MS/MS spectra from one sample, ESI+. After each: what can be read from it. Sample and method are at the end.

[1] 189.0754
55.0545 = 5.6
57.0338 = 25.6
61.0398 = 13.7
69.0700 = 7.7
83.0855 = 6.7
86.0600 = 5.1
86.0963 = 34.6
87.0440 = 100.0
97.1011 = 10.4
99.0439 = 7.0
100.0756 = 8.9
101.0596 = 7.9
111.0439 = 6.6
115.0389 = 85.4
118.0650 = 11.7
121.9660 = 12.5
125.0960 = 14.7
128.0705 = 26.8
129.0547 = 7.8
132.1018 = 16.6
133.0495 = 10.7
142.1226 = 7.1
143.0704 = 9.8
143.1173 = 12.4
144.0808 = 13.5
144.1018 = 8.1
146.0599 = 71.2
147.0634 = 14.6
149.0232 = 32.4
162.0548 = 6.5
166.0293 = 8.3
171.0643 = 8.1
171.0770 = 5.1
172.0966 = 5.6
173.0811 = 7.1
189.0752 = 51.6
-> Losses from the precursor: C5H8O4 to 57.0338. Fragments with one fitting formula: 143.0704 C7H11O3+, 133.0495 C5H9O4+, 129.0547 C6H9O3+, 128.0705 C6H10NO2+, 118.0650 C8H8N+, 115.0389 C5H7O3+, 111.0439 C6H7O2+, 101.0596 C5H9O2+, 99.0439 C5H7O2+, 87.0440 C4H7O2+, 86.0600 C4H8NO+, 83.0855 C6H11+, 69.0700 C5H9+, 57.0338 C3H5O+, 55.0545 C4H7+. Elutes at 29 s.

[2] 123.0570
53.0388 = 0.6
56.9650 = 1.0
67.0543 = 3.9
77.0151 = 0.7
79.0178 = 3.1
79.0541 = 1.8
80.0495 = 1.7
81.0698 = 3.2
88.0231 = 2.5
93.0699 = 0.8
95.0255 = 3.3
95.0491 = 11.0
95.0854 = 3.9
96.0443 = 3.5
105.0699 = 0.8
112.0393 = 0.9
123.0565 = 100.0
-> Losses from the precursor: C2H4 to 95.0255. Fragments with one fitting formula: 96.0443 C5H6NO+, 95.0491 C6H7O+, 80.0495 C5H6N+, 79.0541 C6H7+, 79.0178 C5H3O+, 67.0543 C5H7+, 53.0388 C4H5+. Elutes at 29 s.

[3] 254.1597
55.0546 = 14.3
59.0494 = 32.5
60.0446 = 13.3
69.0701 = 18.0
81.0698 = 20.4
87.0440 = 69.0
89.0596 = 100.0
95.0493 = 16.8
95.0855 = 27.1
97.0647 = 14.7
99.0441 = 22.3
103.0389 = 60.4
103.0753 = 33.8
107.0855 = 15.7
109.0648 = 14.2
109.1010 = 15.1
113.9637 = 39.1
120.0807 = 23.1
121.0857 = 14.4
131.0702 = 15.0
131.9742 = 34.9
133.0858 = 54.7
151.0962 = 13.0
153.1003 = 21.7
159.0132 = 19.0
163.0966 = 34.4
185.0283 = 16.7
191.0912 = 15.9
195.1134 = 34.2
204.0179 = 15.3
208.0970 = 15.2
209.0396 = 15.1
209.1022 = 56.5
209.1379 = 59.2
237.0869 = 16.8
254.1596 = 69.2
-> Best ion formula, uncertain: C10H24NO6+. Elutes at 26 s.
Peak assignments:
  55.0546 C4H7+
  59.0494 C3H7O+
  69.0701 C5H9+
  81.0698 C6H9+
  87.0440 C4H7O2+
  89.0596 C4H9O2+
  95.0493 C6H7O+
  95.0855 C7H11+
  97.0647 C6H9O+
  99.0441 C5H7O2+
  103.0389 C4H7O3+
  103.0753 C5H11O2+
  107.0855 C8H11+
  109.0648 C7H9O+
  109.1010 C8H13+
  121.0857 C5H13O3+
  131.0702 C6H11O3+
  133.0858 C6H13O3+
  151.0962 C6H15O4+
  163.0966 C7H15O4+ (C3H9NO2 lost)
  191.0912 C8H15O5+ (C2H9NO lost)
  209.1022 C8H17O6+ (C2H7N lost)
  209.1379 C9H21O5+ (CH3NO lost)
  254.1596 precursor

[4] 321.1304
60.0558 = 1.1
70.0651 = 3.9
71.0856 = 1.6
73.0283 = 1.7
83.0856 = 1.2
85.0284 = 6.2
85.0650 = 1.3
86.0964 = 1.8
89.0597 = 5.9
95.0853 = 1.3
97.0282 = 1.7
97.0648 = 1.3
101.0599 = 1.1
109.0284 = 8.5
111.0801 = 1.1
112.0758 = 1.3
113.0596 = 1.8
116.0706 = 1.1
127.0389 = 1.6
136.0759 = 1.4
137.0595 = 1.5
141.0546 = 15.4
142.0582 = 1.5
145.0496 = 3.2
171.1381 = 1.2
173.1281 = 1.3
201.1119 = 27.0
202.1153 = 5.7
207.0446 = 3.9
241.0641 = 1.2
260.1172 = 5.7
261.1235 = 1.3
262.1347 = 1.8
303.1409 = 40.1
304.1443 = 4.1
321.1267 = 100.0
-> Fragments with one fitting formula: 145.0496 C6H9O4+, 141.0546 C7H9O3+, 109.0284 C6H5O2+, 89.0597 C4H9O2+, 85.0284 C4H5O2+, 70.0651 C4H8N+. Elutes at 30 s.

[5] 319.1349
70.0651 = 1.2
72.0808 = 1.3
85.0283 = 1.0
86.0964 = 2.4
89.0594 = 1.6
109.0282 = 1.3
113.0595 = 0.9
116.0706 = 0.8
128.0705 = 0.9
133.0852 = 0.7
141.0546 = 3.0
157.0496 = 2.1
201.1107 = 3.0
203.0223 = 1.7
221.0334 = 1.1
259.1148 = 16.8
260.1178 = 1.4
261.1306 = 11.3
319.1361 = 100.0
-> Losses from the precursor: C2H4O2 to 259.1148. Fragments with one fitting formula: 141.0546 C7H9O3+, 113.0595 C6H9O2+, 109.0282 C6H5O2+, 89.0594 C4H9O2+, 86.0964 C5H12N+, 85.0283 C4H5O2+, 72.0808 C4H10N+, 70.0651 C4H8N+. Elutes at 30 s.

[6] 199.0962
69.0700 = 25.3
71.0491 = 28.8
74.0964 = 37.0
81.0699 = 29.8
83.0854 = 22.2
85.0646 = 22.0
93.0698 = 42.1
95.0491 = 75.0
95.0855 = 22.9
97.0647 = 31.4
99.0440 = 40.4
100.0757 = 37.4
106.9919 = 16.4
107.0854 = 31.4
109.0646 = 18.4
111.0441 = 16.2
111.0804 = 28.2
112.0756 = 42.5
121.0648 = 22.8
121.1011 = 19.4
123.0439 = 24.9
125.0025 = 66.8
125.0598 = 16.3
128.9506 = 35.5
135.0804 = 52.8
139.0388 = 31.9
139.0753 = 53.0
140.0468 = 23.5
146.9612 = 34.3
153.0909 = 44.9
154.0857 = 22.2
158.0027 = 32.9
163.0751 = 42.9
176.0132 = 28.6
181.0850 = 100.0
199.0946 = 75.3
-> Losses from the precursor: H2O to 181.0850, CH2O2 to 153.0909, C2H4O2 to 139.0753, CH2O2 + H2O to 135.0804. Fragments with one fitting formula: 154.0857 C8H12NO2+, 139.0388 C7H7O3+, 135.0804 C9H11O+, 125.0598 C7H9O2+, 123.0439 C7H7O2+, 121.1011 C9H13+, 121.0648 C8H9O+, 111.0804 C7H11O+, 111.0441 C6H7O2+, 109.0646 C7H9O+, 107.0854 C8H11+, 99.0440 C5H7O2+, 97.0647 C6H9O+, 95.0855 C7H11+, 95.0491 C6H7O+, 93.0698 C7H9+, 85.0646 C5H9O+, 83.0854 C6H11+, 81.0699 C6H9+, 71.0491 C4H7O+, 69.0700 C5H9+. Elutes at 26 s.

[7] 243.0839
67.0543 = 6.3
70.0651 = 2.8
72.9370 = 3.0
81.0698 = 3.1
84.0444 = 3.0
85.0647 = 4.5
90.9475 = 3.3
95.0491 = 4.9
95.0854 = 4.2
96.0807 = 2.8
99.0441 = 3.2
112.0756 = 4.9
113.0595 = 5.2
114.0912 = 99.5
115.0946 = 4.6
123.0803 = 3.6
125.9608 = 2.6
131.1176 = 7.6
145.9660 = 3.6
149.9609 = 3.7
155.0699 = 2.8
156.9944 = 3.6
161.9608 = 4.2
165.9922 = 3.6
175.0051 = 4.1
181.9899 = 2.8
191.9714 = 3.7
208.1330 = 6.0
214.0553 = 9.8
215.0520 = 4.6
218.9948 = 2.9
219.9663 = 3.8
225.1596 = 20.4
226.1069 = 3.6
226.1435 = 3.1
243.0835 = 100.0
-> Fragments with one fitting formula: 113.0595 C6H9O2+, 67.0543 C5H7+. Elutes at 25 s.

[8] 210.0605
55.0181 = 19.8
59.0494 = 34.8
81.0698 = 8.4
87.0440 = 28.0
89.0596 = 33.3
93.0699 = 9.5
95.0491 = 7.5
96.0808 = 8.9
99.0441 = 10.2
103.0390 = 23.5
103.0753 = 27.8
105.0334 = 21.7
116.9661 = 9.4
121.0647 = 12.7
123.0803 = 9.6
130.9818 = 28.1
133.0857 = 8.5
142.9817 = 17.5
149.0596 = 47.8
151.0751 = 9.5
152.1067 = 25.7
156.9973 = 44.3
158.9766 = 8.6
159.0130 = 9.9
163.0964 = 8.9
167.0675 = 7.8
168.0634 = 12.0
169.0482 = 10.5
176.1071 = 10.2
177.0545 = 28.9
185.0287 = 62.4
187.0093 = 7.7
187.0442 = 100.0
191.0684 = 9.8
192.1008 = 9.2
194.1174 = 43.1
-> Ion C6H12NO7+, likely [M+NH4]+ of C6H8O7; structure open. Much of the strong signal is not assigned to this ion. Elutes at 26 s.

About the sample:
Source given for the study: built environment
MS platform: Q Exactive
Setting: office building
Method: C18 positive ESI Q Exactive Plus
Material: cloth surface swab
Extract: 50% ethanol
Surface location: couch_Rarmrest
Title: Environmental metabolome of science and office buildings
Tags: built environment
Repository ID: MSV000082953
